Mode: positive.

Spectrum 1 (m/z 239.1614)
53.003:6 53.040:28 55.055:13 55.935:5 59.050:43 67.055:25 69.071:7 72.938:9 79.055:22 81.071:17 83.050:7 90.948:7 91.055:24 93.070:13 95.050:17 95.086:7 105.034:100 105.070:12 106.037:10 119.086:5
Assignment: Fragments with one fitting formula: 69.071 C5H9+. It comes off at 8.6 min.

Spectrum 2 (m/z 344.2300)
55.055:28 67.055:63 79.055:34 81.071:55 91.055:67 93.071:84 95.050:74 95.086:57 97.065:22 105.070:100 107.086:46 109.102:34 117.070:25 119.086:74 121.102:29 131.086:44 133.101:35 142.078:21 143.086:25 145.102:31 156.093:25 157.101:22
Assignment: Tentative composition C22H31O3+. The selected precursor is its M+1 isotope peak. It comes off at 8.6 min.

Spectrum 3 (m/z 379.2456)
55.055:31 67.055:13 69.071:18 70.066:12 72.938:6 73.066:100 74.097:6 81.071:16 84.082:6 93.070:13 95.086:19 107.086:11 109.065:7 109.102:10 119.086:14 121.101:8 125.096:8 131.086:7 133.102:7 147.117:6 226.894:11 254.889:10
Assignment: Fragments with one fitting formula: 133.102 C10H13+, 125.096 C8H13O+, 119.086 C9H11+, 109.102 C8H13+, 109.065 C7H9O+, 107.086 C8H11+, 95.086 C7H11+, 93.070 C7H9+, 84.082 C5H10N+, 81.071 C6H9+, 74.097 C4H12N+, 73.066 C4H9O+, 70.066 C4H8N+, 69.071 C5H9+, 67.055 C5H7+. It comes off at 8.6 min.

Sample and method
Source: Desmonostoc muscorum
Mass spectrometer: Q Exactive Focus
Preparation in this study: SPE fractionation with n-hexane, ethyl acetate and methanol; analysed on a Q Exactive Focus.
This injection: strain: LEGE 12446; method: Q Exactive Focus; material: cyanobacterial biomass extract
Title: Desmonostoc muscorum LEGE 12446
